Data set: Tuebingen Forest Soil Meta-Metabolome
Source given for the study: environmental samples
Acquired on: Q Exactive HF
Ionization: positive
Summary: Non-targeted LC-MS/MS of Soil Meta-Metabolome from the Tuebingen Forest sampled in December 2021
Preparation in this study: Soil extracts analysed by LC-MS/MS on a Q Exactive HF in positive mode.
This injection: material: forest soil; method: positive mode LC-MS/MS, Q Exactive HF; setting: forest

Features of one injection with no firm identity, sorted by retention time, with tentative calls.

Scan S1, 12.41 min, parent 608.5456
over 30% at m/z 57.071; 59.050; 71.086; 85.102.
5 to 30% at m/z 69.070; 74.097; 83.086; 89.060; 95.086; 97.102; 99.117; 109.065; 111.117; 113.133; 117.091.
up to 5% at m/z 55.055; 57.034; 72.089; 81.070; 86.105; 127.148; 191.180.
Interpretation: By mass alone: 117.091 C6H13O2+, 113.133 C8H17+, 111.117 C8H15+, 109.065 C7H9O+, 99.117 C7H15+, 97.102 C7H13+, 95.086 C7H11+, 89.060 C4H9O2+, 85.102 C6H13+, 83.086 C6H11+, 74.097 C4H12N+, 71.086 C5H11+, 69.070 C5H9+.

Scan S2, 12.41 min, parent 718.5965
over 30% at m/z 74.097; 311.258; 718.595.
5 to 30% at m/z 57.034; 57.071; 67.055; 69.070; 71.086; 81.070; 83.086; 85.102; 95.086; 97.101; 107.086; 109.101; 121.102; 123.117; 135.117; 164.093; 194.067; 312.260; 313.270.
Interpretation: By mass alone: 164.093 C7H10N5+, 109.101 C8H13+, 107.086 C8H11+, 97.101 C7H13+, 95.086 C7H11+, 85.102 C6H13+, 83.086 C6H11+, 81.070 C6H9+, 74.097 C4H12N+, 71.086 C5H11+, 69.070 C5H9+, 67.055 C5H7+.

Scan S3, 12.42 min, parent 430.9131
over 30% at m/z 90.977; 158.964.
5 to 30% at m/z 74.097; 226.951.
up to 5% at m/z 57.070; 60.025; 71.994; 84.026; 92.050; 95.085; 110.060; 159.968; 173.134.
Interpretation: Probably not a sample metabolite as such: salt cluster ion, C6H6O12Na7+. Estimated probability 0.84.

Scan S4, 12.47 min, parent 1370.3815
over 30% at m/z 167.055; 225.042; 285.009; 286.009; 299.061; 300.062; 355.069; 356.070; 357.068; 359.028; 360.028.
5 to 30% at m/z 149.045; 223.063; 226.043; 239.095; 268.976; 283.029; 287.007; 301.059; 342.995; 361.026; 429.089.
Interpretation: Reads as siloxane background ion. Estimated probability 0.95.

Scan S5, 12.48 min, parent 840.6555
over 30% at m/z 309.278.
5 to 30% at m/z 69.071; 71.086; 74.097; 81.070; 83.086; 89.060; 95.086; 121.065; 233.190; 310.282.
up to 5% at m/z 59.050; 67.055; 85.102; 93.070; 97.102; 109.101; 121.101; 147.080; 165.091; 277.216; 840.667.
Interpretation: Ion formula probably C48H90NO10+. This ion alone may not settle the call. Estimated probability 0.64.
Peak assignments: 67.055 = C5H7+ | 69.071 = C5H9+ | 71.086 = C5H11+ | 74.097 = C4H12N+ | 81.070 = C6H9+ | 83.086 = C6H11+ | 85.102 = C6H13+ | 95.086 = C7H11+ | 97.102 = C7H13+ | 121.065 = C8H9O+ | 233.190 = C16H25O+ | 277.216 = C18H29O2+ | 309.278 = C20H37O2+

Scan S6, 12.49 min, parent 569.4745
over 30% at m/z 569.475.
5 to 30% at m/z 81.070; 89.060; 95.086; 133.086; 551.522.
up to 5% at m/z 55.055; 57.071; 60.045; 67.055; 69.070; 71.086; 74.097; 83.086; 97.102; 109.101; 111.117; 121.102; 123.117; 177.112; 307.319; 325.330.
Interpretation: By mass alone: 111.117 C8H15+, 109.101 C8H13+, 97.102 C7H13+, 95.086 C7H11+, 89.060 C4H9O2+, 83.086 C6H11+, 74.097 C4H12N+, 71.086 C5H11+, 69.070 C5H9+, 67.055 C5H7+.

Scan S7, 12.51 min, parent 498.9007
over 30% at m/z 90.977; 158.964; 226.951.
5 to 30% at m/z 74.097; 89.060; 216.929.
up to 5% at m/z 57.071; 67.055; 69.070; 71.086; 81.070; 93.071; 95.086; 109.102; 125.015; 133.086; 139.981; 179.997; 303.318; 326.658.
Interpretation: Probably not a sample metabolite as such: salt cluster ion, C7H3O10F6Na6+. Estimated probability 0.96.

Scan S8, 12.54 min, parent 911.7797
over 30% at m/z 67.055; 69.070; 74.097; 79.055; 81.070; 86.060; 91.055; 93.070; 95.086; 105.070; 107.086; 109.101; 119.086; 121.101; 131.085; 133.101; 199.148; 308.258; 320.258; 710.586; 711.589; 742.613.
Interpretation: By mass alone: 119.086 C9H11+, 109.101 C8H13+, 107.086 C8H11+, 105.070 C8H9+, 95.086 C7H11+, 93.070 C7H9+, 91.055 C7H7+, 86.060 C4H8NO+, 81.070 C6H9+, 79.055 C6H7+, 74.097 C4H12N+, 69.070 C5H9+.

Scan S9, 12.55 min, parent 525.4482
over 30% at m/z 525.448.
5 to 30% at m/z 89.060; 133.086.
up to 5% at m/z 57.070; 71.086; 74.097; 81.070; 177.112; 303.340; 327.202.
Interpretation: By mass alone: 89.060 C4H9O2+.

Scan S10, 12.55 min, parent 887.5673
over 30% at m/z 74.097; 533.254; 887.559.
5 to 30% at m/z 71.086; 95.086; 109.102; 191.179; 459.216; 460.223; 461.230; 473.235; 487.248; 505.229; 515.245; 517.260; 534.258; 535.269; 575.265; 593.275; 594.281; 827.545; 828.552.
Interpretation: By mass alone: 109.102 C8H13+, 74.097 C4H12N+, 71.086 C5H11+.

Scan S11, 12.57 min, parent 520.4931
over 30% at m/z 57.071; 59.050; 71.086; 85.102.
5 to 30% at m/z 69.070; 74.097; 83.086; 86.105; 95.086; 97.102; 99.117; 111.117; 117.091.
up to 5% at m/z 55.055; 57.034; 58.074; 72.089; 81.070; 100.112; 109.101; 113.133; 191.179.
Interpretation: By mass alone: 117.091 C6H13O2+, 111.117 C8H15+, 99.117 C7H15+, 97.102 C7H13+, 95.086 C7H11+, 85.102 C6H13+, 83.086 C6H11+, 74.097 C4H12N+, 69.070 C5H9+.

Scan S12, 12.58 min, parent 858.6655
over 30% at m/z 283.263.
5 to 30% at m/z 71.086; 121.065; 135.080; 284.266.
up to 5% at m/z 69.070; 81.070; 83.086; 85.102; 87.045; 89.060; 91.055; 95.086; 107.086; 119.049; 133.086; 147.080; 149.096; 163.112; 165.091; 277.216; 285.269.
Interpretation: Likely CCCCCCCCCCCCCCCC(=O)OCCOCCOCCOCCOCCOCCOCCOCCOCCOc1ccc(CCCCCCCC)cc1 or a close isomer (C48H88O11, [M+NH4]+). Estimated probability 0.72.
Structure candidates for C48H88O11 [M+NH4]+, most likely first: CCCCCCCCCCCCCCCC(=O)OCCOCCOCCOCCOCCOCCOCCOCCOCCOc1ccc(CCCCCCCC)cc1 (0.72) | something else (0.28)
Peak assignments: 71.086 = C5H11+ | 121.065 = C8H9O+ | 135.080 = C9H11O+ | 283.263 = C18H35O2+

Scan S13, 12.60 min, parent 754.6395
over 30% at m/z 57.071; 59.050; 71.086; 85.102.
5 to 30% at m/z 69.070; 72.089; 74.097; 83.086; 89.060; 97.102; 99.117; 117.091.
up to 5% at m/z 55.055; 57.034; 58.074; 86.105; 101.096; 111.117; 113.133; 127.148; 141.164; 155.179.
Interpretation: C41H88NO10+; most likely C41H84O10 as [M+NH4]+. No structure assigned. Class: Organooxygen compounds. Estimated probability 0.83.
Structure candidates for C41H84O10 [M+NH4]+, most likely first: CCCCCCCCCCCCCCOCC(C)OCC(C)OCC(C)OCC(C)OCC(C)OCC(C)OCC(C)OCC(C)OCC(C)O (in silico) (0.15) | something else (0.85)
Peak assignments: 57.071 = C4H9+ | 59.050 = C3H7O+ | 69.070 = C5H9+ | 71.086 = C5H11+ | 83.086 = C6H11+ | 85.102 = C6H13+ | 97.102 = C7H13+ | 99.117 = C7H15+ | 111.117 = C8H15+ | 113.133 = C8H17+ | 117.091 = C6H13O2+

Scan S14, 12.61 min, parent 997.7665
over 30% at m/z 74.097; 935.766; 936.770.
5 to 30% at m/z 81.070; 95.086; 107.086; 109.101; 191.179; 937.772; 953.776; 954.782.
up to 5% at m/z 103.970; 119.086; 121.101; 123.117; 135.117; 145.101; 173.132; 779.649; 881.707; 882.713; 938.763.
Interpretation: By mass alone: 109.101 C8H13+, 107.086 C8H11+, 95.086 C7H11+, 81.070 C6H9+, 74.097 C4H12N+.

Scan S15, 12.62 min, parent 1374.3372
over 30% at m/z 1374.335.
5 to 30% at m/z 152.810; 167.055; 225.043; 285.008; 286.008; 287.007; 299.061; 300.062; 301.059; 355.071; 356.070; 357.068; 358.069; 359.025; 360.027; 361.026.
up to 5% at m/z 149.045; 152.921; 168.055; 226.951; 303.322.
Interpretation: No confident match or formula.

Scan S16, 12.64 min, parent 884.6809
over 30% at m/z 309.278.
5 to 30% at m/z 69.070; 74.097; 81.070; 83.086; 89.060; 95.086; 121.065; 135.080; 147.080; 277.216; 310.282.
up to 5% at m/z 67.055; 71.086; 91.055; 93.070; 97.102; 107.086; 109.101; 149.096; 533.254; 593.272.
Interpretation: C50H94NO11+; most likely C50H90O11 as [M+NH4]+. No structure assigned. Estimated probability 0.78.
Structure candidates for C50H90O11 [M+NH4]+, most likely first: CCCCCCCCC=CCCCCCCCC(=O)OCCOCCOCCOCCOCCOCCOCCOCCOCCOc1ccc(CCCCCCCC)cc1 (in silico) (0.20) | something else (0.80)
Peak assignments: 69.070 = C5H9+ | 71.086 = C5H11+ | 81.070 = C6H9+ | 83.086 = C6H11+ | 95.086 = C7H11+ | 121.065 = C8H9O+ | 135.080 = C9H11O+ | 147.080 = C10H11O+ | 277.216 = C18H29O2+ | 309.278 = C20H37O2+

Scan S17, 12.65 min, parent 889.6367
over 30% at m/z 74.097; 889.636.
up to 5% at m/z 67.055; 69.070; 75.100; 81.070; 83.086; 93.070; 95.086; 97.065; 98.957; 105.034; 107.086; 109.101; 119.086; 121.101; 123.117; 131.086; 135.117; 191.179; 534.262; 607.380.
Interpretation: Ion formula probably C50H90NaO11+. This ion alone may not settle the call.

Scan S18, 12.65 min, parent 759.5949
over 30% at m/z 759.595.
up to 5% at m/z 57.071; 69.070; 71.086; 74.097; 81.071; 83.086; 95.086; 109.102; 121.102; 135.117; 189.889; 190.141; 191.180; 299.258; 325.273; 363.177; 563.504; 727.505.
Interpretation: C41H84NaO10+; most likely C41H84O10 as [M+Na]+. No structure assigned. This ion alone may not settle the call. Estimated probability 0.77.
Peak assignments: 57.071 = C4H9+ | 69.070 = C5H9+ | 71.086 = C5H11+ | 81.071 = C6H9+ | 83.086 = C6H11+ | 95.086 = C7H11+ | 109.102 = C8H13+ | 191.180 = C14H23+ | 299.258 = C18H35O3+ | 759.595 = C41H84NaO10+ precursor

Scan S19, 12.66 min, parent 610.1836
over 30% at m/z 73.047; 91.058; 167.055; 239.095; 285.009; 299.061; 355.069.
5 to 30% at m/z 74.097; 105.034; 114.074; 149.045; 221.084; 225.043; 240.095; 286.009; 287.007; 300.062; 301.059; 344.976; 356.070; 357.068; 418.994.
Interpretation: Reads as siloxane background ion. Estimated probability 0.95.

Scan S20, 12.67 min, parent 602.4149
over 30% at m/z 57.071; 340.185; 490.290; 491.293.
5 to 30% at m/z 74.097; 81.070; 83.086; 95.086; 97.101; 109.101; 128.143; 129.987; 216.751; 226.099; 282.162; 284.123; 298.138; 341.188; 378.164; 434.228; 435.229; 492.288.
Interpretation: By mass alone: 109.101 C8H13+, 97.101 C7H13+, 95.086 C7H11+, 83.086 C6H11+, 81.070 C6H9+, 74.097 C4H12N+.

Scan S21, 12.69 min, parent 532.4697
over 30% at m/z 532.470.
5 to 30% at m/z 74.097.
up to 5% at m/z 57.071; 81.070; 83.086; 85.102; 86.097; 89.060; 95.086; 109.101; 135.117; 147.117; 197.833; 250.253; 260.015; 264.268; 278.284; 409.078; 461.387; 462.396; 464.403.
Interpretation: By mass alone: 109.101 C8H13+, 95.086 C7H11+, 89.060 C4H9O2+, 86.097 C5H12N+, 81.070 C6H9+, 74.097 C4H12N+.

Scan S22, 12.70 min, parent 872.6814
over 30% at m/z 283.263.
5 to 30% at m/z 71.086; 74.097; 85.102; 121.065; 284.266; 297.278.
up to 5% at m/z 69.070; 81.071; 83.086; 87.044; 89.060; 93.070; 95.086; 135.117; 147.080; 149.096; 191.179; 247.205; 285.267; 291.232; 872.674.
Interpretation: Likely CCCCCCCCCCCCCCCC(=O)OCCOCCOCCOCCOCCOCCOCCOCCOCCOc1ccc(CCCCCCCCC)cc1 or a close isomer (C49H90O11, [M+NH4]+). Class: Benzene and substituted derivatives. Estimated probability 0.74.
Structure candidates for C49H90O11 [M+NH4]+, most likely first: CCCCCCCCCCCCCCCC(=O)OCCOCCOCCOCCOCCOCCOCCOCCOCCOc1ccc(CCCCCCCCC)cc1 (0.74) | something else (0.26)
Peak assignments: 71.086 = C5H11+ | 85.102 = C6H13+ | 95.086 = C7H11+ | 121.065 = C8H9O+ | 283.263 = C18H35O2+ | 297.278 = C19H37O2+ | 872.674 = C49H94NO11+ precursor
